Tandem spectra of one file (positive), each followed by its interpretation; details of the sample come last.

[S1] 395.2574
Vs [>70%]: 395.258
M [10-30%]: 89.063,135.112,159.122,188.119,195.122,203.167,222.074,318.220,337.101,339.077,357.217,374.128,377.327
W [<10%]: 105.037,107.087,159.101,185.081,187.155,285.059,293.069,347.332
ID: The ion is C24H36NaO3+. Another ion of the same compound would help confirm this. It comes off at 386 s.

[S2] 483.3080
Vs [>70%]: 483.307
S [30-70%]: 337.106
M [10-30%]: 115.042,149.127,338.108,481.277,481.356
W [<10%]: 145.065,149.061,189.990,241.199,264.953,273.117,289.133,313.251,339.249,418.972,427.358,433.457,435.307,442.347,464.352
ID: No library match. Formula: undetermined. Neutral losses: CH4S to 435.307. It comes off at 326 s.

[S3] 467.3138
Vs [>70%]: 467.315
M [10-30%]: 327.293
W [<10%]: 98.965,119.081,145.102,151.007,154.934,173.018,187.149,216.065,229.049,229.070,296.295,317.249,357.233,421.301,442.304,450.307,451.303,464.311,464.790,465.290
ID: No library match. Formula: undetermined. Low-mass fragments fit 145.102 C11H13+, 119.081 C4H11N2O2+. It comes off at 379 s.

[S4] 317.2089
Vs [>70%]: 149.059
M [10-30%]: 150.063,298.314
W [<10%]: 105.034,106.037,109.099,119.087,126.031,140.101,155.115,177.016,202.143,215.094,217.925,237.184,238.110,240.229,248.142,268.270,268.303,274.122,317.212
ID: Ion formula probably C20H29O3+. A better scan would help confirm this. Estimated probability 0.81. It comes off at 363 s.
Chance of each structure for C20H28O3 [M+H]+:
  0.06 11-Hydroxysugiol, CC(C)c1cc2c(c(O)c1O)C1(C)CCCC(C)(C)C1CC2=O
  0.04 20-deoxocarnosol, CC(C)c1cc2c(c(O)c1O)C13CCCC(C)(C)C1CC2OC3
  0.04 CC(C)c1cc(C=O)c(C2(C)CCCC(C)(C)C2C=O)cc1O
  0.86 not listed

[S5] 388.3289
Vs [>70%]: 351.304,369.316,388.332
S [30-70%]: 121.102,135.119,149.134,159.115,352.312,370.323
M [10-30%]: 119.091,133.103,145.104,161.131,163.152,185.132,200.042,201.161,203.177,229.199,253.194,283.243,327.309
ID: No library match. Formula: undetermined. Low-mass fragments fit 149.134 C11H17+, 121.102 C9H13+. It comes off at 306 s.

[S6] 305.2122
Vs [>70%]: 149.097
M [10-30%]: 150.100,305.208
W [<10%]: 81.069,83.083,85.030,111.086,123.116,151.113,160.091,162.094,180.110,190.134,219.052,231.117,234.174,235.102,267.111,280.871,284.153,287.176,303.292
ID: Fragments: 149.097 C10H13O+, 123.116 C9H15+. Likely formula C19H28O3 ([M+H]+, ion C19H29O3+). Estimated probability 0.84. It comes off at 367 s.

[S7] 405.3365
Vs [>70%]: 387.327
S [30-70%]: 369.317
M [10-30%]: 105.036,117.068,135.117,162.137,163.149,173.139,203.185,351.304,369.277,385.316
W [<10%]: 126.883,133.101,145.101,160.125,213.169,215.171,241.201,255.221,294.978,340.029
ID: Fragment formulas: 387.327 C26H43O2+, 369.317 C26H41O+. Likely formula C26H44O3 ([M+H]+, ion C26H45O3+). Estimated probability 0.79. It comes off at 306 s.
Chance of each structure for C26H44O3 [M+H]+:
  0.20 CC(C)CCCC(C)C1CCC2C3CCC(=O)C(C)(CCC(=O)O)C3CCC12C
  0.13 CC(CCCC(C)(C)O)C1CCC2C(=CC=C3CC(O)CC(O)C3)CCCC21C
  0.08 Dihomolithocholic acid, CC(CCCCC(=O)O)C1CCC2C3CCC4CC(O)CCC4(C)C3CCC12C
  0.06 CC(O)CCCC(C)C1CCC2C(=CC=C3CC(O)C(C)C(O)C3)CCCC21C
  0.53 not listed

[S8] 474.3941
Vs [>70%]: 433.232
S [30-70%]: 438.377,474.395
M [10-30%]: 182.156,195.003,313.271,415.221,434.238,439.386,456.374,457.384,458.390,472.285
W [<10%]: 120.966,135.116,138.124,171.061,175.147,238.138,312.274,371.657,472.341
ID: Fragments: 438.377 C30H48NO+, 313.271 C19H37O3+, 135.116 C10H15+. Ion formula probably C30H52NO3+. Much of the strong signal is not assigned to this ion. It comes off at 363 s.

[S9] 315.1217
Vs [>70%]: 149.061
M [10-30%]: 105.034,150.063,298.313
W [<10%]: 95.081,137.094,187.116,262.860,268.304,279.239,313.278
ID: Ion formula probably C18H19O5+. A better scan would help confirm this. It comes off at 359 s.

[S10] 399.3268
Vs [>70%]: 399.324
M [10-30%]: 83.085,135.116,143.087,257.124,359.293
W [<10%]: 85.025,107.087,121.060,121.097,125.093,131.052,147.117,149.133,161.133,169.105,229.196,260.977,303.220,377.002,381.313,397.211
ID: Fragments: 359.293 C24H39O2+, 161.133 C12H17+, 149.133 C11H17+, 147.117 C11H15+, 135.116 C10H15+, 83.085 C6H11+. The ion is C27H43O2+. It comes off at 371 s.

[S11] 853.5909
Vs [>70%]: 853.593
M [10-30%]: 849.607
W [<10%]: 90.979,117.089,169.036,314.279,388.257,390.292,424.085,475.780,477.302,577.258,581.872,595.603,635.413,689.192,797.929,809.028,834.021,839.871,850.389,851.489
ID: Ion formula probably C42H86NaO15+. Another ion of the same compound would help confirm this. It comes off at 354 s.

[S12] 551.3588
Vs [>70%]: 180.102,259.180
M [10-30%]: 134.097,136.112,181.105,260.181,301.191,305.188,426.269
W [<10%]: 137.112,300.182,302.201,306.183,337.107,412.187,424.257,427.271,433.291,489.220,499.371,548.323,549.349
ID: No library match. Formula: undetermined. Low-mass fragments fit 136.112 C9H14N+, 134.097 C9H12N+. It comes off at 309 s.

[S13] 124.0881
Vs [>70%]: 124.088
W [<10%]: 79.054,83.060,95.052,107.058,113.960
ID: Ion formula probably C6H10N3+. A better scan would help confirm this. It comes off at 336 s.

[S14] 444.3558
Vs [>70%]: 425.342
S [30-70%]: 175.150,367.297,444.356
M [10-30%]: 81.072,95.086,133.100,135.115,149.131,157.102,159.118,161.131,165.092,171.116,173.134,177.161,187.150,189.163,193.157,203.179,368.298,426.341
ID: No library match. Formula: undetermined. Low-mass fragments fit 159.118 C12H15+, 157.102 C12H13+, 95.086 C7H11+. It comes off at 352 s.

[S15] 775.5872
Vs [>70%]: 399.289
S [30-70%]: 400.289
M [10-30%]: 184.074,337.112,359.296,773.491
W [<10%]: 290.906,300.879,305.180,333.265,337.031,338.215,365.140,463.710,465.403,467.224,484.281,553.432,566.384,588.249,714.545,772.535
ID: Ion formula probably C48H80NaO6+. Estimated probability 0.63. It comes off at 369 s.

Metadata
Species: Homo sapiens
Instrument: impact
Clinical group: healthy
Material: feces
Time: day 18
Extract: ethanol-water (9:1)
Method: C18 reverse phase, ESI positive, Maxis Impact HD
Data set: Malawi Legume Study
